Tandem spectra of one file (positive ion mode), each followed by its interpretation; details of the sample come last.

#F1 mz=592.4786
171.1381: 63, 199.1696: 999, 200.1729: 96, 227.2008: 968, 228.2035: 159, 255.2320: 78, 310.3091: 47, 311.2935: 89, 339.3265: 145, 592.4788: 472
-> Ion formula probably C32H66NO8+. This ion alone may not settle the call. Confidence 0.83. Eluted at 8.7 min.
Peak assignments: 171.1381: C10H19O2+ | 199.1696: C12H23O2+ | 227.2008: C14H27O2+ | 255.2320: C16H31O2+ | 310.3091: C20H40NO+ | 311.2935: C20H39O2+ | 339.3265: C22H43O2+ | 592.4788: precursor

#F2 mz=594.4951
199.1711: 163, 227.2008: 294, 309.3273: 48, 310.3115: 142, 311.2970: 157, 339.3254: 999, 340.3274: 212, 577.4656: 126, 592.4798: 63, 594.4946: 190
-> Ion C32H68NO8+, likely [M+NH4]+ of C32H64O8; structure open. Eluted at 8.7 min.

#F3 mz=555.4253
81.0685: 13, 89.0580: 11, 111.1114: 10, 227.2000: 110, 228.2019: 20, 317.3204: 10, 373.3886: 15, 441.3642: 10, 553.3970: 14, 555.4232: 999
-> [M+Na]+ of C30H60O7; a weak lead is CCCCCCCCCCCC(=O)OCCOCCOCCOCCOCCOCCCCCCCC or something close to it. This scan alone may not settle the call. Confidence 0.61. Eluted at 8.7 min.
Candidates for C30H60O7 [M+Na]+, with the chance of each: 0.61 CCCCCCCCCCCC(=O)OCCOCCOCCOCCOCCOCCCCCCCC | 0.39 not listed
Peak assignments: 227.2000: C14H27O2+ | 555.4232: precursor

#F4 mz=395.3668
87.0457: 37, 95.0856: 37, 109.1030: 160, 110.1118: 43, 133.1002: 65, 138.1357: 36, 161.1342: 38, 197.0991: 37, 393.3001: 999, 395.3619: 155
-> Ion formula probably C29H47+. This scan alone may not settle the call. Some main peaks are unassigned, so the spectrum may be mixed. Eluted at 8.4 min.

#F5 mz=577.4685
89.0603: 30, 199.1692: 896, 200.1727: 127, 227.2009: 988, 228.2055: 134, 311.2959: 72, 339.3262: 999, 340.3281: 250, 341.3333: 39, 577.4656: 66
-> Ion C32H65O8+, likely [M+H]+ of C32H64O8; structure open. Confidence 0.76. Eluted at 8.7 min.
Candidates for C32H64O8 [M+H]+, with the chance of each: 0.30 CCCCCCCCCCCC(=O)OCCOCCOCCOCCOCCOCCOCCCCCCCC | 0.20 CCCCCCCCCCOCCOCCOCCOCCOCCOCCOC(=O)CCCCCCCCC | 0.50 not listed
Peak assignments: 199.1692: C12H23O2+ | 227.2009: C14H27O2+ | 339.3262: C22H43O2+ | 577.4656: precursor

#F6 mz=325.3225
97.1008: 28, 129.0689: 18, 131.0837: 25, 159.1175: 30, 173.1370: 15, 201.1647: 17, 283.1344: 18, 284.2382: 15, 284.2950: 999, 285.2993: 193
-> Ion formula C20H41N2O+; adduct and structure open. This scan alone may not settle the call. Confidence 0.95. Eluted at 8.5 min.
Peak assignments: 284.2950: C18H38NO+

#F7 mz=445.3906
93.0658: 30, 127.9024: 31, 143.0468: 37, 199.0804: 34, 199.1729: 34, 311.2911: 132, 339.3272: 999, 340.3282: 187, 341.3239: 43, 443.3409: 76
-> Ion formula probably C26H53O5+. This scan alone may not settle the call. Confidence 0.77. Eluted at 8.7 min.
Peak assignments: 339.3272: C22H43O2+

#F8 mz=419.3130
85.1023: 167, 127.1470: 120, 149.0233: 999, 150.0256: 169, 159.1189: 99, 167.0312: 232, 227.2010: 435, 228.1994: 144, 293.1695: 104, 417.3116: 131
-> Ion C26H43O4+, likely [M+H]+ of C26H42O4; structure open. This scan alone may not settle the call. Confidence 0.79. Eluted at 8.8 min.
Candidates for C26H42O4 [M+H]+, with the chance of each: 0.40 Diisononyl phthalate, CC(C)CCCCCCOC(=O)c1ccccc1C(=O)OCCCCCCC(C)C | 0.04 bis(2,6-dimethylheptan-2-yl) benzene-1,2-dicarboxylate, CC(C)CCCC(C)(C)OC(=O)c1ccccc1C(=O)OC(C)(C)CCCC(C)C | 0.04 Dinonyl phthalate, CCCCCCCCCOC(=O)c1ccccc1C(=O)OCCCCCCCCC | 0.03 dinonyl benzene-1,4-dicarboxylate, CCCCCCCCCOC(=O)c1ccc(C(=O)OCCCCCCCCC)cc1 | 0.49 not listed
Peak assignments: 127.1470: C9H19+ | 149.0233: C8H5O3+ | 227.2010: C14H27O2+

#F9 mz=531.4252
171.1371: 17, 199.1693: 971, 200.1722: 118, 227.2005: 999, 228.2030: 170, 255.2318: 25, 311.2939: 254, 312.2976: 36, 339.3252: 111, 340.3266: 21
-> Ion formula C30H59O7+; adduct and structure open. This scan alone may not settle the call. Confidence 0.92. Eluted at 8.8 min.
Peak assignments: 199.1693: C12H23O2+ | 227.2005: C14H27O2+ | 311.2939: C20H39O2+ | 339.3252: C22H43O2+

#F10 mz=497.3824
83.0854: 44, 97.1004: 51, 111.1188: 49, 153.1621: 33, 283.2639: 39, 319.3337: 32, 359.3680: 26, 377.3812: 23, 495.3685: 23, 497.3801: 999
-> Fragments with one fitting formula: 97.1004 C7H13+, 83.0854 C6H11+. No formula scored well. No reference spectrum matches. Eluted at 8.7 min.

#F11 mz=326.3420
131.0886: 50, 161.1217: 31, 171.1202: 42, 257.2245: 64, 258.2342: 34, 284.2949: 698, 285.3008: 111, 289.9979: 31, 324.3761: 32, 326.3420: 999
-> Ion formula probably C21H44NO+. Confidence 0.81. Eluted at 8.4 min.
Peak assignments: 284.2949: C18H38NO+ | 326.3420: precursor

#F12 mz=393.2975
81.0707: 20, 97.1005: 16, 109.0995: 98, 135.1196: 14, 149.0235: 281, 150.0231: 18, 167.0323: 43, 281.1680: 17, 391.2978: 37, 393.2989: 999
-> Ion formula probably C22H42NaO4+. Eluted at 8.4 min.

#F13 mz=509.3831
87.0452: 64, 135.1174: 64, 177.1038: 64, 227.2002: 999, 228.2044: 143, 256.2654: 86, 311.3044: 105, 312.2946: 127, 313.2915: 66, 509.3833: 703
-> Ion formula probably C30H53O6+. This scan alone may not settle the call. Confidence 0.77. Eluted at 8.9 min.
Peak assignments: 135.1174: C10H15+ | 227.2002: C14H27O2+ | 509.3833: precursor

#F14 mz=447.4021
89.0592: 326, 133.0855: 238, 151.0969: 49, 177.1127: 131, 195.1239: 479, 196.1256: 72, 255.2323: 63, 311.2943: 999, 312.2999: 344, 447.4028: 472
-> Ion formula probably C26H55O5+. This scan alone may not settle the call. Eluted at 8.5 min.

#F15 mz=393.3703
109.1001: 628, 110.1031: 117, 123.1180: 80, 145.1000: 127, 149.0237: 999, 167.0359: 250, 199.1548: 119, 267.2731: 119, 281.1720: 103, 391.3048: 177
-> Ion formula probably C26H49O2+. This scan alone may not settle the call. Eluted at 8.4 min.

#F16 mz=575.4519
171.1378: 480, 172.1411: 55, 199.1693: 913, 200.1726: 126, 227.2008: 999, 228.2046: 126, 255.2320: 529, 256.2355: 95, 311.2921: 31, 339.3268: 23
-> Ion formula probably C32H63O8+. Confidence 0.64. Eluted at 8.8 min.
Candidates for C32H62O8 [M+H]+, with the chance of each: 0.16 CCCCCCCCCCCCCC(=O)OCCOCCOCCOCCOCCOC(=O)CCCCCCC (in silico) | 0.84 not listed
Peak assignments: 171.1378: C10H19O2+ | 199.1693: C12H23O2+ | 227.2008: C14H27O2+ | 255.2320: C16H31O2+

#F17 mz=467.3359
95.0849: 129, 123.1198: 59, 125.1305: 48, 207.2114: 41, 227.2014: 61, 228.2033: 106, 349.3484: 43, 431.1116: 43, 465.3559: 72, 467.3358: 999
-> Ion formula probably C27H47O6+. This scan alone may not settle the call. Eluted at 8.5 min.

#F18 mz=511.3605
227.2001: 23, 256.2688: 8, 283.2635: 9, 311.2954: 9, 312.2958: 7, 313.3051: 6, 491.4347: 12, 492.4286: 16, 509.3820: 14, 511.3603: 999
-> Ion formula probably C27H52NaO7+. This ion alone may not settle the call. Eluted at 8.5 min.

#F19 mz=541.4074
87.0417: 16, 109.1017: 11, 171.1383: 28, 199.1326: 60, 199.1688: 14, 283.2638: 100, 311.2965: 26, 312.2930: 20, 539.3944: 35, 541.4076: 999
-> Ion formula probably C29H58NaO7+. This ion alone may not settle the call. Confidence 0.61. Eluted at 8.6 min.
Peak assignments: 109.1017: C8H13+ | 171.1383: C10H19O2+ | 199.1326: C11H19O3+ | 199.1688: C12H23O2+ | 283.2638: C18H35O2+ | 541.4076: precursor

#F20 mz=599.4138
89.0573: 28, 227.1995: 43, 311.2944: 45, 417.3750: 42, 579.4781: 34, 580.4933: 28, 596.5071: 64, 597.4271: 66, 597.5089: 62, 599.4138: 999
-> Ion formula probably C33H59O9+. This scan alone may not settle the call. Eluted at 8.5 min.

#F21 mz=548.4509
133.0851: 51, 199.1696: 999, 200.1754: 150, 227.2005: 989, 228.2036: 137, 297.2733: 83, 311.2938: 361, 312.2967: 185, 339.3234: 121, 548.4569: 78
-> [M+NH4]+ of C30H58O7; a weak lead is CCCCCCCCCCCC(=O)OCCOCCOCCOCCOC(=O)CCCCCCCCC or something close to it. Confidence 0.66. Eluted at 8.8 min.
Candidates for C30H58O7 [M+NH4]+, with the chance of each: 0.66 CCCCCCCCCCCC(=O)OCCOCCOCCOCCOC(=O)CCCCCCCCC | 0.34 not listed
Peak assignments: 199.1696: C12H23O2+ | 227.2005: C14H27O2+ | 311.2938: C20H39O2+ | 339.3234: C22H43O2+ | 548.4569: precursor

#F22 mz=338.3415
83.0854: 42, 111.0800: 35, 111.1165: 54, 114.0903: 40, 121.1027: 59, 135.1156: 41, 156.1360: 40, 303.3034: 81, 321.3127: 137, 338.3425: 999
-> Tentatively the lipid FA 22:1 amide (C22H43NO, [M+H]+). Confidence 0.61. Eluted at 8.4 min.
Peak assignments: 83.0854: C6H11+ | 111.0800: C7H11O+ | 111.1165: C8H15+ | 114.0903: C6H12NO+ | 135.1156: C10H15+ | 303.3034: C22H39+ | 321.3127: C22H41O+ | 338.3425: precursor

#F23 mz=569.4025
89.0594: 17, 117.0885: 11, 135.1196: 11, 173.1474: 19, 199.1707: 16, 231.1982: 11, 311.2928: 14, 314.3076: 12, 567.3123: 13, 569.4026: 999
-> Ion formula probably C30H58NaO8+. This scan alone may not settle the call. Eluted at 8.5 min.

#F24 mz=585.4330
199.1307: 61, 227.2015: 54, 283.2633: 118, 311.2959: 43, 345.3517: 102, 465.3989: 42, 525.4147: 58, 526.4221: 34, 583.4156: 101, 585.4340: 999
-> No formula scored well. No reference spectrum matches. Eluted at 8.6 min.

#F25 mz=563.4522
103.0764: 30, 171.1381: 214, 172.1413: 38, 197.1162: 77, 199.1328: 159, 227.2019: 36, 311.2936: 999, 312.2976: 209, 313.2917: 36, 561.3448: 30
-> Ion formula probably C31H63O8+. This scan alone may not settle the call. Confidence 0.78. Eluted at 8.6 min.
Peak assignments: 171.1381: C10H19O2+ | 197.1162: C11H17O3+ | 199.1328: C11H19O3+ | 311.2936: C20H39O2+

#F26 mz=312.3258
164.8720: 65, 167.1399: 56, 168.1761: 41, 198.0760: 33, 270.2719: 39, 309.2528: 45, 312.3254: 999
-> Ion formula probably C20H42NO+. This scan alone may not settle the call. Eluted at 8.9 min.

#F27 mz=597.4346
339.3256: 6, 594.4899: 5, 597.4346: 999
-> Ion formula probably C32H62NaO8+. This ion alone may not settle the call. Confidence 0.77. Eluted at 8.7 min.
Peak assignments: 339.3256: C22H43O2+ | 597.4346: precursor

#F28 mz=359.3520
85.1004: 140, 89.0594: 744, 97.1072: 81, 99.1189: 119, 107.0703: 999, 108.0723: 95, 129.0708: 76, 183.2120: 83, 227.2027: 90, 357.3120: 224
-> Ion C22H47O3+, likely [M+H]+ of C22H46O3; structure open. This scan alone may not settle the call. Confidence 0.91. Eluted at 8.6 min.
Candidates for C22H46O3 [M+H]+, with the chance of each: 0.46 2-(2-octadecoxyethoxy)ethanol, CCCCCCCCCCCCCCCCCCOCCOCCO | 0.03 2-[2-(16-methylheptadecoxy)ethoxy]ethanol, CC(C)CCCCCCCCCCCCCCCOCCOCCO | 0.03 2-methoxy-3-octadecoxypropan-1-ol, CCCCCCCCCCCCCCCCCCOCC(CO)OC | 0.48 not listed
Peak assignments: 85.1004: C6H13+ | 107.0703: C4H11O3+

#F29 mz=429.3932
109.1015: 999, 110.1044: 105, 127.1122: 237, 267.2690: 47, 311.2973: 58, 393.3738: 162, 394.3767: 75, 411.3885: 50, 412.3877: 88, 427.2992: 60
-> Ion formula C26H53O4+; adduct and structure open. This scan alone may not settle the call. Confidence 0.91. Eluted at 8.4 min.
Peak assignments: 109.1015: C8H13+ | 127.1122: C8H15O+ | 267.2690: C18H35O+ | 393.3738: C26H49O2+

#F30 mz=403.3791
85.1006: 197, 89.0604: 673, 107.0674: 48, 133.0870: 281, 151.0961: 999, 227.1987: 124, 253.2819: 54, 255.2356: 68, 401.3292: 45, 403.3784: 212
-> Ion C24H51O4+, likely [M+H]+ of C24H50O4; structure open. This scan alone may not settle the call. Confidence 0.90. Eluted at 8.6 min.
Candidates for C24H50O4 [M+H]+, with the chance of each: 0.39 2-[2-(2-octadecoxyethoxy)ethoxy]ethanol, CCCCCCCCCCCCCCCCCCOCCOCCOCCO | 0.61 not listed
Peak assignments: 85.1006: C6H13+ | 151.0961: C6H15O4+ | 403.3784: precursor

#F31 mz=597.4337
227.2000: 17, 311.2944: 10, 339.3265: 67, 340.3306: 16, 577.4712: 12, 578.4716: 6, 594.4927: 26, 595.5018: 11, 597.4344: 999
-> Ion formula probably C32H62NaO8+. This ion alone may not settle the call. Confidence 0.76. Eluted at 8.7 min.
Peak assignments: 227.2000: C14H27O2+ | 311.2944: C20H39O2+ | 339.3265: C22H43O2+ | 597.4344: precursor

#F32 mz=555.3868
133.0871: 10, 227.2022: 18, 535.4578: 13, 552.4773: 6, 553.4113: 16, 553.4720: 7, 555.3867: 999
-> Ion formula C29H56NaO8+; adduct and structure open. This ion alone may not settle the call. Eluted at 8.5 min.

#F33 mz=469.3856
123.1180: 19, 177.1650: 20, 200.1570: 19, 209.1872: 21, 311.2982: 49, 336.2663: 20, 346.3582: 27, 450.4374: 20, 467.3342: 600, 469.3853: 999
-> Ion formula probably C26H54NaO5+. This ion alone may not settle the call. Eluted at 8.6 min.

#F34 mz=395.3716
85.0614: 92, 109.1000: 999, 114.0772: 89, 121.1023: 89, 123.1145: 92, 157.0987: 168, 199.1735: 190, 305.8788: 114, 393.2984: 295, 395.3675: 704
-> No formula scored well. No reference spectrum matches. Eluted at 8.5 min.

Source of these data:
Source: Homo sapiens
Acquired on: maXis
Study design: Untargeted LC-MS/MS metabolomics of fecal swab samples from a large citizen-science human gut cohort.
Material: feces
Extract: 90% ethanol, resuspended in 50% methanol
Clinical group: unhealthy (not otherwise specified)
Title: AmericanGut3K dataset
